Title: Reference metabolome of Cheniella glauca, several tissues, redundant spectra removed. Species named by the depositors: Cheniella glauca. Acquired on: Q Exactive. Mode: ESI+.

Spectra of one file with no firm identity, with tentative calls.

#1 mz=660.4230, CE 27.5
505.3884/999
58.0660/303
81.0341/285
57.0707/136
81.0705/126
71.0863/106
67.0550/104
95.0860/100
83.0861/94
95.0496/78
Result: Fragments with one fitting formula: 95.0496 C6H7O+. No confident formula. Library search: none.

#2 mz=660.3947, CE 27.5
463.3051/999 [C27H43O6+]
269.1745/546 [C15H25O4+]
81.0705/433 [C6H9+]
93.0704/356 [C7H9+]
67.0550/352 [C5H7+]
149.1324/220 [C11H17+]
107.0859/204 [C8H11+]
79.0548/203 [C6H7+]
121.1013/126 [C9H13+]
69.0706/116 [C5H9+]
Result: Likely formula C33H54O12 ([M+NH4]+, ion C33H58NO12+). Estimated probability 0.81.

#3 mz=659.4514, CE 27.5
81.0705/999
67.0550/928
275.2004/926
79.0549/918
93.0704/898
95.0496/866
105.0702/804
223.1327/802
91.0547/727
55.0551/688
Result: Fragments with one fitting formula: 105.0702 C8H9+, 95.0496 C6H7O+. No confident formula. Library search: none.

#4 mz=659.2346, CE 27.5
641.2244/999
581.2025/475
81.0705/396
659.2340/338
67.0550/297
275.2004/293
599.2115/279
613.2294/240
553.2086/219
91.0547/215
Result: Precursor loses H2O to 641.2244, CH2O2 to 613.2294. Fragments with one fitting formula: 91.0547 C7H7+. Possible markers: 91.0547 (benzyl or tropylium). No confident formula. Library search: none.

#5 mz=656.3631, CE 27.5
459.2735/999 [C27H39O6+]
441.2628/517
215.1428/319 [C15H19O+]
117.0701/300 [C9H9+]
97.1016/274 [C7H13+]
67.0550/219 [C5H7+]
55.0551/195 [C4H7+]
125.0962/193 [C8H13O+]
81.0706/191 [C6H9+]
79.0549/189 [C6H7+]
Result: Likely formula C33H50O12 ([M+NH4]+, ion C33H54NO12+). Estimated probability 0.81.

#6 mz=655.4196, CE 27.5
83.0498/999 [C5H7O+]
599.2531/873
291.1952/732 [C18H27O3+]
181.0259/725 [C10H6NaO2+]
175.0155/495
655.4188/480 [C37H60NaO8+ (precursor)]
81.0705/447 [C6H9+]
67.0550/429 [C5H7+]
91.0547/424 [C7H7+]
313.1198/420
Result: Likely formula C37H60O8 ([M+Na]+, ion C37H60NaO8+). Estimated probability 0.76.

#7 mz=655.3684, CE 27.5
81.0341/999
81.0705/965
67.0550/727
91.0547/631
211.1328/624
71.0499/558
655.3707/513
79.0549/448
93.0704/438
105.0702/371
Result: Fragments with one fitting formula: 105.0702 C8H9+. No confident formula. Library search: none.

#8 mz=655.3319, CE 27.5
81.0341/999 [C5H5O+]
67.0550/537 [C5H7+]
211.1326/447 [C12H19O3+]
79.0549/438 [C6H7+]
81.0705/414 [C6H9+]
91.0547/413 [C7H7+]
193.1224/377 [C12H17O2+]
95.0496/340 [C6H7O+]
69.0342/326 [C4H5O+]
97.0288/311 [C5H5O2+]
Result: Tentative composition C33H51O13+. Estimated probability 0.81.

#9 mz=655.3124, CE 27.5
655.3119/999 [C37H43N4O7+ (precursor)]
549.2499/196 [C33H33N4O4+]
521.2561/116
609.2708/114 [C35H37N4O6+]
595.2927/105
435.2181/85 [C28H27N4O+]
433.2064/56
81.0705/54 [C6H9+]
67.0551/49 [C5H7+]
434.2112/49 [C30H28NO2+]
Result: Likely formula C37H42N4O7 ([M+H]+, ion C37H43N4O7+). Class: Tetrapyrroles and derivatives. Estimated probability 0.88.

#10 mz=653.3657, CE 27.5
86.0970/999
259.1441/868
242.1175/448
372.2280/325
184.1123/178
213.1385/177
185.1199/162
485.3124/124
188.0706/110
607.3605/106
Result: Precursor loses CH2O2 to 607.3605. No confident formula. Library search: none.

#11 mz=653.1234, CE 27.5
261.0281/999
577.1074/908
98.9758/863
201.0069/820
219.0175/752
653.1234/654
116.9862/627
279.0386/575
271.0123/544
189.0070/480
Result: No confident formula. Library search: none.

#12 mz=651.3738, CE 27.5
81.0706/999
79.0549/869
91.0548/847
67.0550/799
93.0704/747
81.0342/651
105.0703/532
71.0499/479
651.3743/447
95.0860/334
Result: Fragments with one fitting formula: 105.0703 C8H9+. No confident formula. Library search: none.

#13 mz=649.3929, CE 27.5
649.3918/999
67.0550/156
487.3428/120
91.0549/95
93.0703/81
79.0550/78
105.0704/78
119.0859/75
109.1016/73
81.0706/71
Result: Fragments with one fitting formula: 119.0859 C9H11+, 109.1016 C8H13+, 93.0703 C7H9+. No confident formula. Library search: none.

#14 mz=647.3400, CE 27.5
647.3397/999 [C33H52NaO11+ (precursor)]
429.2596/17
485.2853/17
67.0549/13 [C5H7+]
72.0816/12
81.0706/10 [C6H9+]
93.0705/10 [C7H9+]
79.0549/9 [C6H7+]
95.0861/8 [C7H11+]
243.0838/8 [C9H16NaO6+]
Result: Likely formula C33H52O11 ([M+Na]+, ion C33H52NaO11+). Estimated probability 0.90.

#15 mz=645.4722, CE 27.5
95.0496/999 [C6H7O+]
67.0550/883 [C5H7+]
81.0705/822 [C6H9+]
335.2584/776 [C21H35O3+]
275.2007/772 [C18H27O2+]
95.0861/747 [C7H11+]
93.0704/746 [C7H9+]
79.0549/695 [C6H7+]
223.1330/618 [C13H19O3+]
107.0860/601 [C8H11+]
Result: Tentative composition C39H65O7+.

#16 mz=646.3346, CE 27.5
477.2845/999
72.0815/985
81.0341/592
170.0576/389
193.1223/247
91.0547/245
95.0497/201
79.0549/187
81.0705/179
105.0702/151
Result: Fragments with one fitting formula: 105.0702 C8H9+, 91.0547 C7H7+. Possible markers: 91.0547 (benzyl or tropylium). No confident formula. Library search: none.

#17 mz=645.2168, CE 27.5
153.0182/999 [C7H5O4+]
137.0597/138 [C8H9O2+]
171.0289/66 [C7H7O5+]
143.0339/65 [C6H7O4+]
81.0342/50 [C5H5O+]
97.0289/46 [C5H5O2+]
151.0756/42 [C9H11O2+]
127.0393/41 [C6H7O3+]
297.0597/39
79.0185/38
Result: Tentative composition C32H37O14+. Estimated probability 0.78.

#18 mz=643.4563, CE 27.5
81.0705/999 [C6H9+]
67.0550/602 [C5H7+]
79.0549/583 [C6H7+]
291.1952/566 [C18H27O3+]
93.0704/525 [C7H9+]
91.0547/343 [C7H7+]
95.0860/332 [C7H11+]
107.0859/318 [C8H11+]
55.0551/292 [C4H7+]
335.2576/271 [C21H35O3+]
Result: Tentative composition C39H63O7+. Estimated probability 0.89.

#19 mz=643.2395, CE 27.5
583.2184/999 [C32H31N4O7+]
441.1927/247 [C26H25N4O3+]
643.2389/220 [C34H35N4O9+ (precursor)]
555.2233/212 [C31H31N4O6+]
467.1715/189 [C27H23N4O4+]
481.1483/129
469.1867/107
453.1533/97
468.1794/92
496.1725/91 [C25H26N3O8+]
Result: Tentative composition C34H35N4O9+. Estimated probability 0.81.

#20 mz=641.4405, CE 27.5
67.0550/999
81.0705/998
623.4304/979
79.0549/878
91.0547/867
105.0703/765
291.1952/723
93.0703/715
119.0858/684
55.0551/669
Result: Precursor loses H2O to 623.4304. Fragments with one fitting formula: 119.0858 C9H11+, 105.0703 C8H9+, 93.0703 C7H9+. No confident formula. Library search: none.

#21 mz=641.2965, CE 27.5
623.2863/999 [C36H39N4O6+]
591.2601/561 [C35H35N4O5+]
81.0705/334 [C6H9+]
275.2006/279 [C18H27O2+]
67.0550/272 [C5H7+]
79.0549/263 [C6H7+]
91.0547/245 [C7H7+]
93.0705/232 [C7H9+]
105.0703/222 [C8H9+]
549.2488/204 [C33H33N4O4+]
Result: Tentative composition C36H41N4O7+. The call may need more than this one scan. Estimated probability 0.70.

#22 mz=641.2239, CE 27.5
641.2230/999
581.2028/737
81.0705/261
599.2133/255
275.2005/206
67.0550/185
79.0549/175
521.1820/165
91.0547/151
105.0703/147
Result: Precursor loses C2H2O to 599.2133, C2H4O2 to 581.2028. Fragments with one fitting formula: 105.0703 C8H9+. No confident formula. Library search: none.

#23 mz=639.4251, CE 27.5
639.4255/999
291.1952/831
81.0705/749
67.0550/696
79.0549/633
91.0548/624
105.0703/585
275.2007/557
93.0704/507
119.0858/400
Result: Fragments with one fitting formula: 119.0858 C9H11+, 105.0703 C8H9+. No confident formula. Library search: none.

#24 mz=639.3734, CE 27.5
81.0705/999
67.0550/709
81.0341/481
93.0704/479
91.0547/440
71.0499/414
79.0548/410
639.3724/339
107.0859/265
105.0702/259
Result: Fragments with one fitting formula: 107.0859 C8H11+, 105.0702 C8H9+, 93.0704 C7H9+. No confident formula. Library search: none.

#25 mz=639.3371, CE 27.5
81.0342/999 [C5H5O+]
211.1329/707 [C12H19O3+]
193.1225/480 [C12H17O2+]
639.3376/449 [C33H51O12+ (precursor)]
95.0497/281 [C6H7O+]
91.0548/269 [C7H7+]
105.0703/234 [C8H9+]
81.0705/230 [C6H9+]
67.0551/225 [C5H7+]
79.0549/218 [C6H7+]
Result: Tentative composition C33H51O12+. Estimated probability 0.81.

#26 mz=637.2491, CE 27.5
313.1432/999 [C19H21O4+]
107.0495/236 [C7H7O+]
181.0859/191 [C10H13O3+]
131.0493/174 [C9H7O+]
133.0648/126 [C9H9O+]
281.1172/88 [C18H17O3+]
105.0703/73 [C8H9+]
121.0650/73 [C8H9O+]
145.0648/72 [C10H9O+]
238.0987/49
Result: Tentative composition C31H41O14+. Estimated probability 0.83.

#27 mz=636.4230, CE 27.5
467.3731/999 [C28H51O5+]
72.0815/772 [C4H10N+]
67.0550/464 [C5H7+]
109.1015/371 [C8H13+]
170.0576/325 [C4H13NO4P+]
57.0707/150 [C4H9+]
71.0863/138 [C5H11+]
81.0705/137 [C6H9+]
95.0860/122 [C7H11+]
85.1018/73 [C6H13+]
Result: Tentative composition C32H63NO9P+. Estimated probability 0.65.
Possible structures for C32H62NO9P [M+H]+ (probability): CCCCCCCCCCCCCCCC(=O)OCC(COP(=O)(O)OCCN(C)C)OC(=O)CCCCCCCC=O: 21%; CCCCCCCCCCCCC(=O)OC(COC(=O)CCCCCCCCCCCCCNC(C)=O)COP(=O)(O)O: 5%; CCCCCCCCCCCC(=O)OC(COC(=O)CCCCCCCCCCCCCCNC(C)=O)COP(=O)(O)O: 4%; other: 70%

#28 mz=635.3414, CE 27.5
81.0341/999 [C5H5O+]
635.3417/764 [C34H51O11+ (precursor)]
79.0549/755 [C6H7+]
91.0547/705 [C7H7+]
81.0705/584 [C6H9+]
67.0550/560 [C5H7+]
93.0703/556 [C7H9+]
105.0702/517 [C8H9+]
211.1326/393 [C12H19O3+]
95.0496/389 [C6H7O+]
Result: Tentative composition C34H51O11+. Estimated probability 0.81.

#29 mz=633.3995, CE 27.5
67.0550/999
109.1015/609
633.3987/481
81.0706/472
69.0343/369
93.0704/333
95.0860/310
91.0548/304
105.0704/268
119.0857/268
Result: Fragments with one fitting formula: 119.0857 C9H11+, 109.1015 C8H13+. No confident formula. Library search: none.

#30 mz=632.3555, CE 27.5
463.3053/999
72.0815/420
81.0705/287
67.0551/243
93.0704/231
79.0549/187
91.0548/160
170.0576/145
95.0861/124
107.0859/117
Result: Fragments with one fitting formula: 107.0859 C8H11+. No confident formula. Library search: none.
